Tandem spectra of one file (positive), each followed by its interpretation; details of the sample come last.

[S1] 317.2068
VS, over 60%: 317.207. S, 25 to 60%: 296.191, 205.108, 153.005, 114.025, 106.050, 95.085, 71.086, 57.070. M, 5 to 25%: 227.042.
Small ions: 106.050 C3H8NO3+, 95.085 C7H11+, 71.086 C5H11+, 57.070 C4H9+. Elutes at 7.0 min.

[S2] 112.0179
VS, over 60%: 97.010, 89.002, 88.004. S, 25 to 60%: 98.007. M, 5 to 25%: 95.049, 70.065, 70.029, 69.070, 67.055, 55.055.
No annotation. Elutes at 7.1 min.

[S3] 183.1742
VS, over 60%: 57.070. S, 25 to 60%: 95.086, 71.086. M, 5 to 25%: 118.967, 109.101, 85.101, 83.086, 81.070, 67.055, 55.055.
[M+H-H2O]+ of C12H24O2; probably Dodecanoic acid, CCCCCCCCCCCC(=O)O or a near isomer. Elutes at 7.0 min.
Ranked candidates for C12H24O2 [M+H-H2O]+: Dodecanoic acid, CCCCCCCCCCCC(=O)O 0.72 | not listed 0.28
Peaks: 55.055 = C4H7+ (loss of C8H16O) | 57.070 = C4H9+ (loss of C8H14O) | 67.055 = C5H7+ (loss of C7H16O) | 71.086 = C5H11+ (loss of C7H12O) | 81.070 = C6H9+ (loss of C6H14O) | 83.086 = C6H11+ (loss of C6H12O) | 85.101 = C6H13+ (loss of C6H10O) | 95.086 = C7H11+ (loss of C5H12O) | 109.101 = C8H13+ (loss of C4H10O)

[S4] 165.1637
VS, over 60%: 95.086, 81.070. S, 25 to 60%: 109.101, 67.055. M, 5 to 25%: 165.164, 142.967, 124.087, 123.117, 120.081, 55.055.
Losses from the precursor: C3H6 to 123.117, C4H8 to 109.101. Candidate ion formulas, none certain: C12H21+ (64% of fragment height). If C12H21+: fragment formulas: 123.117 C9H15+, 109.101 C8H13+, 95.086 C7H11+, 81.070 C6H9+, 67.055 C5H7+, 55.055 C4H7+. Elutes at 7.1 min.

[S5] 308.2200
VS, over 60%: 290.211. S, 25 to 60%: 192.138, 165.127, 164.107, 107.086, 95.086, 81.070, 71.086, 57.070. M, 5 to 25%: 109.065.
Tentative composition C18H30NO3+. Elutes at 7.0 min.
Peaks: 57.070 = C4H9+ | 71.086 = C5H11+ | 81.070 = C6H9+ | 95.086 = C7H11+ | 107.086 = C8H11+ | 109.065 = C7H9O+ (loss of C11H21NO2) | 164.107 = C10H14NO+ (loss of C8H16O2) | 165.127 = C11H17O+ (loss of C7H13NO2) | 192.138 = C12H18NO+ (loss of C6H12O2) | 290.211 = C18H28NO2+ (loss of H2O)

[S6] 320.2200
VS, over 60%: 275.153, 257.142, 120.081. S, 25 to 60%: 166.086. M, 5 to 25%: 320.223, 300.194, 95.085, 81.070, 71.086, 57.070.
Small ions: 120.081 C8H10N+, 95.085 C7H11+, 81.070 C6H9+, 71.086 C5H11+, 57.070 C4H9+. Elutes at 7.0 min.

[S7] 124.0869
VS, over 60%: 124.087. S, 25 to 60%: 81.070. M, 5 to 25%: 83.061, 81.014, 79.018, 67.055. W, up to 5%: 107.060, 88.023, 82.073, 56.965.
C6H10N3+; most likely C6H9N3 as [M+H]+. No structure assigned. Elutes at 7.1 min.

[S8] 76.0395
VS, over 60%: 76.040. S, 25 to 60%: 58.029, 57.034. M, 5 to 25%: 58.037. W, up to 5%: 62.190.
C2H6NO2+; most likely C2H5NO2 as [M+H]+. No structure assigned. Elutes at 7.0 min.

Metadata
Species: Escherichia coli
Acquired on: Q Exactive
Preparation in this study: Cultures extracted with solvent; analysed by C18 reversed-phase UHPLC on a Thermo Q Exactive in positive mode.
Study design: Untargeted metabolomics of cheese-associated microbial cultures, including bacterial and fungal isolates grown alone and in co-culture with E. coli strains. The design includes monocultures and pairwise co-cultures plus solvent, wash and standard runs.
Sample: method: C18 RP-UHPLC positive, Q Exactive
Study: cheese cultures - Jan 2018
Accession: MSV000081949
